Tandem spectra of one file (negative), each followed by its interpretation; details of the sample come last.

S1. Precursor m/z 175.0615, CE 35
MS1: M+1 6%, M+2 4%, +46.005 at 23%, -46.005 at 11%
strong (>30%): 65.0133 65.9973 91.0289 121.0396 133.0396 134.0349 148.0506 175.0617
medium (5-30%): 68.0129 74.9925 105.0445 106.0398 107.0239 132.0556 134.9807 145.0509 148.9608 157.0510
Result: Best ion formula, uncertain: C7H11O5-. Some main peaks are unassigned, so the spectrum may be mixed. RT = 1449 s

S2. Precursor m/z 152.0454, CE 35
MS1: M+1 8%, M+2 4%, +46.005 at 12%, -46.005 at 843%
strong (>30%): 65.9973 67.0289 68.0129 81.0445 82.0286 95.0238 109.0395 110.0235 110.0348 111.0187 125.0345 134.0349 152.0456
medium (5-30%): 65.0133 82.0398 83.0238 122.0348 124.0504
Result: Best ion formula, uncertain: C6H6N3O2-. RT = 1452 s

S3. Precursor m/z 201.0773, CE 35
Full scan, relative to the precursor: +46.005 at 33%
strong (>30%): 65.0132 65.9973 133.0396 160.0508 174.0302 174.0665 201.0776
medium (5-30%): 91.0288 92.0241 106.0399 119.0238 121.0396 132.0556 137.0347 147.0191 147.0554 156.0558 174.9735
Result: Mass differences fit HCN to 174.0665, CH3NO to 156.0558. RT = 1446 s

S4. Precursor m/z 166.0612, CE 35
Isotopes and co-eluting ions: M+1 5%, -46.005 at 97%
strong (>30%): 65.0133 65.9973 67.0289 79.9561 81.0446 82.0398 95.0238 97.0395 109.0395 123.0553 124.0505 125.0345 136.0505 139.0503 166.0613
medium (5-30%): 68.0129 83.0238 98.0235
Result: Mass differences fit HCN to 139.0503, CH2O to 136.0505, C2H2O to 124.0505, HNCO to 123.0553. RT = 1441 s

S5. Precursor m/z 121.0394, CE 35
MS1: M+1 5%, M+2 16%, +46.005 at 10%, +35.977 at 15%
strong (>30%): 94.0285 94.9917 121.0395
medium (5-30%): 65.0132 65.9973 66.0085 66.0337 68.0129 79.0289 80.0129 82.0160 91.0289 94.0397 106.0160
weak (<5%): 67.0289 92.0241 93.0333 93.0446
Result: Mass differences fit HCN to 94.0285, CO to 93.0446, CH2O to 91.0289, C2H2O to 79.0289. RT = 1449 s

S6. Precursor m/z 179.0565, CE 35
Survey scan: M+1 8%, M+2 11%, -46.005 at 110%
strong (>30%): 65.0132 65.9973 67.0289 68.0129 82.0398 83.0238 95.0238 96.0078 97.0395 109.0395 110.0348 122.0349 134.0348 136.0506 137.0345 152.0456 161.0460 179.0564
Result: Mass differences fit H2O to 161.0460, HCN to 152.0456, HNCO to 136.0506, CH3NO to 134.0348. Small ions: 161.0460 C6H9O5-. RT = 1446 s

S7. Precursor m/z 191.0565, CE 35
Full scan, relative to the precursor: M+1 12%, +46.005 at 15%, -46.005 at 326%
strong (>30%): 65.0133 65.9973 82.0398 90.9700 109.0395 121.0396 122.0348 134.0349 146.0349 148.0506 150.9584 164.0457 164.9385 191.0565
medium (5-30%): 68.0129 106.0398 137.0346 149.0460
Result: Mass differences fit HCN to 164.0457, C2H2O to 149.0460, HNCO to 148.0506, CH3NO to 146.0349. Small ions: 149.0460 C5H9O5-. RT = 1443 s

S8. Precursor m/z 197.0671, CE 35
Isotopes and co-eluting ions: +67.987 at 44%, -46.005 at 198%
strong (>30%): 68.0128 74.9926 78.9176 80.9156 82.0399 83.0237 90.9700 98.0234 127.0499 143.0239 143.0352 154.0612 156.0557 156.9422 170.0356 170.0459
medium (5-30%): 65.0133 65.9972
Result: Mass differences fit HNCO to 154.0612, 3 H2O to 143.0352. RT = 1451 s

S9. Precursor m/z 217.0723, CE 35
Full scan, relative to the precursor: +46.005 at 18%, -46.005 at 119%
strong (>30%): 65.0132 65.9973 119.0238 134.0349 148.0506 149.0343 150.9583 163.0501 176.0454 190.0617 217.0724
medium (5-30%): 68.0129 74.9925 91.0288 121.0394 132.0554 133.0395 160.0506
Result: Best ion formula, uncertain: C10H9N4O2-. May be an in-source fragment. RT = 1450 s

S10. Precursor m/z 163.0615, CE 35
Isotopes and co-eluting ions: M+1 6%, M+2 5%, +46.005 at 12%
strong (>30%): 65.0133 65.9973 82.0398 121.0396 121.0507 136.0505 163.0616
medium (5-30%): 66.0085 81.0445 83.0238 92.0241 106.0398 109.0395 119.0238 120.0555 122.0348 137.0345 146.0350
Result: Mass differences fit NH3 to 146.0350, HCN to 136.0505, C2H2O to 121.0507, HNCO to 120.0555. Small ions: 121.0507 C4H9O4-. RT = 1453 s

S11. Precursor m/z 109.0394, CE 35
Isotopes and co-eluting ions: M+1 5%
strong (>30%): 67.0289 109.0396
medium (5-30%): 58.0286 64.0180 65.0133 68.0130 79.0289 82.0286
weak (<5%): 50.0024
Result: Mass differences fit HCN to 82.0286, CH2O to 79.0289, C2H2O to 67.0289. RT = 1453 s

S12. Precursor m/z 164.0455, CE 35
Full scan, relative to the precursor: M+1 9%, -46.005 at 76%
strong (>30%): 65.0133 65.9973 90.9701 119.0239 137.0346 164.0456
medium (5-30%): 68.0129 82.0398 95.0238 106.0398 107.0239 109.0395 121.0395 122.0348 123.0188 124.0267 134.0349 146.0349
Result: Mass differences fit HCN to 137.0346, CH2O to 134.0349, C2H2O to 122.0348, CH3NO to 119.0239. RT = 1453 s

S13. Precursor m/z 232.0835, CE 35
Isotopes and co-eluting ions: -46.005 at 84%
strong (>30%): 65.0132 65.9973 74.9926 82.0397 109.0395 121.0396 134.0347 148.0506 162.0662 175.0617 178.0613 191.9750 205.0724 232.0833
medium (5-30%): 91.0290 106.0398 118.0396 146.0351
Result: Mass differences fit HCN to 205.0724. RT = 1444 s

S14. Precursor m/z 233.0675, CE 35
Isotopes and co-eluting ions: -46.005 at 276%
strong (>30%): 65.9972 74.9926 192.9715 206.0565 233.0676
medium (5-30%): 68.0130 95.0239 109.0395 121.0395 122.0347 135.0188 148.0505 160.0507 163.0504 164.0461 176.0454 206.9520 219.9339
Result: Best ion formula, uncertain: C10H9N4O3-. This scan alone may not settle the call. RT = 1441 s

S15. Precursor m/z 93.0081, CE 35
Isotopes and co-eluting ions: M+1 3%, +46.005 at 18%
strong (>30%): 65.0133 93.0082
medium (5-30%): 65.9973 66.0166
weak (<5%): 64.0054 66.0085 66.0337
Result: Mass differences fit HCN to 65.9973, CO to 65.0133. RT = 1453 s

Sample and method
MS platform: Q Exactive
Time: 0 hours
Setting: Puget Sound seawater, 8 m depth, summer
Latitude and longitude as deposited: 48.15 N, 123.01 W
Material: marine particulate matter on filter
Method: HILIC negative mode DDA
Treatment: unamended control (no labelled homarine)
Data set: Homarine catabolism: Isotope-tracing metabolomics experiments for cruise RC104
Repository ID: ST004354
